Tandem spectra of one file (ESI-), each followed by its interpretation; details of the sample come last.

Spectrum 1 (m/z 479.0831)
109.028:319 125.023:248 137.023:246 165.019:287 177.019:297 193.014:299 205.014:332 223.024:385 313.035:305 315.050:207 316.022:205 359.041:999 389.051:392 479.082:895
Ion C21H19O13-, likely [M-H]- of C21H20O13; structure open. Collision energy 27.5.

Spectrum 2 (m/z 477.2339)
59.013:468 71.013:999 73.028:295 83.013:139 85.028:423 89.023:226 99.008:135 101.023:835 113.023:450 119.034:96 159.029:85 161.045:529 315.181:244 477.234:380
Tentative composition C22H37O11-. This spectrum alone may not be enough to confirm it. Collision energy 27.5.

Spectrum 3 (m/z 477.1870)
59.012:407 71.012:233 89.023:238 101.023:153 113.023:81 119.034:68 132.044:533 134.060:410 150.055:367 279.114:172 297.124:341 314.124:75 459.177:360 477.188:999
Precursor loses H2O to 459.177, C6H12O6 to 297.124. Collision energy 27.5.

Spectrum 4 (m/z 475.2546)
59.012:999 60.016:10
Tentative composition C23H39O10-. Collision energy 27.5.

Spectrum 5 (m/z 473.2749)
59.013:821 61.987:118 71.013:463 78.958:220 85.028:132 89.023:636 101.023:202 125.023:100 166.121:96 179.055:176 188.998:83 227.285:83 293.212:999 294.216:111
Tentative composition C24H41O9-. This spectrum alone may not be enough to confirm it. Collision energy 27.5.

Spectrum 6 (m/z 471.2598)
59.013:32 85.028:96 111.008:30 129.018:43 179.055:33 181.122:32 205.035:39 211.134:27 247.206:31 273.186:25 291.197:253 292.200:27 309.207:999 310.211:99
Precursor loses C6H10O5 to 309.207, C6H12O6 to 291.197. Collision energy 27.5.

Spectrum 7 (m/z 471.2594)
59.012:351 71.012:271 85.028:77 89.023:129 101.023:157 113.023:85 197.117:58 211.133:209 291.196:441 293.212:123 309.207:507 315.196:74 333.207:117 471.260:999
Ion formula C24H39O9-; adduct and structure open. Collision energy 27.5.

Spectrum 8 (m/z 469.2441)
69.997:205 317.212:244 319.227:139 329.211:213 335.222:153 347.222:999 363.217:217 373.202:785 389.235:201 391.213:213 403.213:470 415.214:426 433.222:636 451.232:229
Ion C24H37O9-, likely [M-H]- of C24H38O9; structure open. Collision energy 27.5.

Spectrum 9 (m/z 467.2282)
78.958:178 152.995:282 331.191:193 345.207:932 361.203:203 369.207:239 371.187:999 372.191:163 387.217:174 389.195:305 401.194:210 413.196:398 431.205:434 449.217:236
Tentative composition C24H35O9-. Collision energy 27.5.

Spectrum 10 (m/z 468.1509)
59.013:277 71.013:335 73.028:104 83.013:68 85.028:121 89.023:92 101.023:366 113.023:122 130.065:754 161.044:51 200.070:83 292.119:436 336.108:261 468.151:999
[M-H]- of C21H27NO11; a weak lead is O=C(O)Cc1cn(C2OCC(O)C(O)C2OC2OC(CO)C(O)C(O)C2O)c2ccccc12 or something close to it. Collision energy 27.5.

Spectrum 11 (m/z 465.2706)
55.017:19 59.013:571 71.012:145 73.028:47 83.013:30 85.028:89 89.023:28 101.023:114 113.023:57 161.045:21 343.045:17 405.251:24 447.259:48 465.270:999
Ranked ion formulas (unconfirmed): C23H37N4O6- (89% of fragment height). Collision energy 27.5.

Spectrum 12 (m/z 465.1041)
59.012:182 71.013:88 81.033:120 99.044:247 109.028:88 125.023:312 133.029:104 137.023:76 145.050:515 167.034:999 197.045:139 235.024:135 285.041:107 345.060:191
Precursor loses C6H12O6 to 285.041. Collision energy 27.5.

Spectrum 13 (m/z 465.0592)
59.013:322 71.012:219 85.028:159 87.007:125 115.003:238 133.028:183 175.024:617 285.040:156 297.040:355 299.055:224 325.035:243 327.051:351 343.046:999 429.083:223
Precursor loses HCl to 429.083. Collision energy 27.5.

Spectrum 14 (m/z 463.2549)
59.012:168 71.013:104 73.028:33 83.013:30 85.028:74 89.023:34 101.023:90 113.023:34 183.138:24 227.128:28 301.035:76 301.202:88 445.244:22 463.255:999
Precursor loses C6H10O5 to 301.202. Ranked ion formulas (unconfirmed): C23H35N4O6- (83% of fragment height). Collision energy 27.5.

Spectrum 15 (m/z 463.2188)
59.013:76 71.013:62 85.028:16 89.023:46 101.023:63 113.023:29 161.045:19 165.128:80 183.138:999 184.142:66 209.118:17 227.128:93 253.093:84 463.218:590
Ranked ion formulas (unconfirmed): C22H31N4O7- (92% of fragment height). Collision energy 27.5.

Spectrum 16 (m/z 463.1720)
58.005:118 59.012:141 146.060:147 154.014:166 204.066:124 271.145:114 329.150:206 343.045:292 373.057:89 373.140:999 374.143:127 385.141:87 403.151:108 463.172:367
Tentative composition C22H27N2O9-. Collision energy 27.5.

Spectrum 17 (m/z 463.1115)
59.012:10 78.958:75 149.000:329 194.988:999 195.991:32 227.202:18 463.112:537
Ranked ion formulas (unconfirmed): C20H23N4O5S2- (82% of fragment height). Collision energy 27.5.

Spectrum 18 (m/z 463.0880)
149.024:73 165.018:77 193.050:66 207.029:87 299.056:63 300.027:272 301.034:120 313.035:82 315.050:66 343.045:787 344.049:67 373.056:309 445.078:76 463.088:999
Ion formula C21H19O12-; adduct and structure open. Collision energy 27.5.

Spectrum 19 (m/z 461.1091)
59.012:167 71.012:51 133.028:45 225.113:47 297.040:211[C16H9O6-] 298.048:999[C16H10O6-•] 299.052:120 309.040:77[C17H9O6-] 313.071:81 341.066:926[C18H13O7-] 342.070:107 353.066:59 371.077:247 461.110:633[precursor]
[M-H]- of C22H22O11; probably Swertiajaponin, COc1cc2oc(-c3ccc(O)c(O)c3)cc(=O)c2c(O)c1C1OC(CO)C(O)C(O)C1O or a near isomer. Class: Flavonoids. Estimated probability 0.77. Collision energy 27.5.

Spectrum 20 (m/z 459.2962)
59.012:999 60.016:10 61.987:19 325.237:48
Tentative composition C24H43O8-. Collision energy 27.5.

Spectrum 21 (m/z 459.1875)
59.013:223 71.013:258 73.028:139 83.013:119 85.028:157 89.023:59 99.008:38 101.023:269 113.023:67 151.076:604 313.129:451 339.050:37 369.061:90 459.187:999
Ion C21H31O11-, likely [M-H]- of C21H32O11; structure open. Collision energy 27.5.

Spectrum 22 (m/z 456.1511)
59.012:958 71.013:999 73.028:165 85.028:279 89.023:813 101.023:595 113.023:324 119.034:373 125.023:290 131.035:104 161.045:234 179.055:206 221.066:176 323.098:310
Ion formula C20H26NO11-; adduct and structure open. Collision energy 27.5.

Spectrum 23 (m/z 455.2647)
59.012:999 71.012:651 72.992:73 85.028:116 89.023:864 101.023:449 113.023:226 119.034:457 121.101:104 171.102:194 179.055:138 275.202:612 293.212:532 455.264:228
Precursor loses C6H10O5 to 293.212, C6H12O6 to 275.202. Collision energy 27.5.

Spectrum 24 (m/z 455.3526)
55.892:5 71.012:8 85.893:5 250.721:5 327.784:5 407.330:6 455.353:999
Tentative composition C30H47O3-. Collision energy 27.5.

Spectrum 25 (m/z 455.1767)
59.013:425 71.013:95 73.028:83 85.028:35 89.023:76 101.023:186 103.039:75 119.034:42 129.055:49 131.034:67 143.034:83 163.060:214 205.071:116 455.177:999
Tentative composition C18H31O13-. This spectrum alone may not be enough to confirm it. Collision energy 27.5.

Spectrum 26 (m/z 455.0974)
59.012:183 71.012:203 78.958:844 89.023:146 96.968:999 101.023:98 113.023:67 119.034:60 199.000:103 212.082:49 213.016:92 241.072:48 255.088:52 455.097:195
[M-H]- of C17H21N4O9P, probably flavin mononucleotide, Cc1cc2nc3c(O)nc(=O)nc-3n(CC(O)C(O)C(O)COP(=O)(O)O)c2cc1C. Collision energy 27.5.

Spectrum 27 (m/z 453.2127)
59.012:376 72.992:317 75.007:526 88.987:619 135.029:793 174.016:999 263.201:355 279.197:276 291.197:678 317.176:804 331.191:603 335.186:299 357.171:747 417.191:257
Ion C23H33O9-, likely [M-H]- of C23H34O9; structure open. Collision energy 27.5.

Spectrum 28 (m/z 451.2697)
59.012:24 71.012:18 93.033:21 173.044:17 277.217:999[C18H29O2-] 278.221:99 412.177:10
Ion C25H39O7-, likely [M-H]- of C25H40O7; structure open. Estimated probability 0.80. Collision energy 27.5.

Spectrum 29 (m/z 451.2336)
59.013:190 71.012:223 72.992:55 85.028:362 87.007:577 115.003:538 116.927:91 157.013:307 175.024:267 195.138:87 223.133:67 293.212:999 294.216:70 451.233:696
Ion formula C24H35O8-; adduct and structure open. Collision energy 27.5.

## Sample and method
Organism listed for the study: Passiflora edulis
Mass spectrometer: Q Exactive
Project: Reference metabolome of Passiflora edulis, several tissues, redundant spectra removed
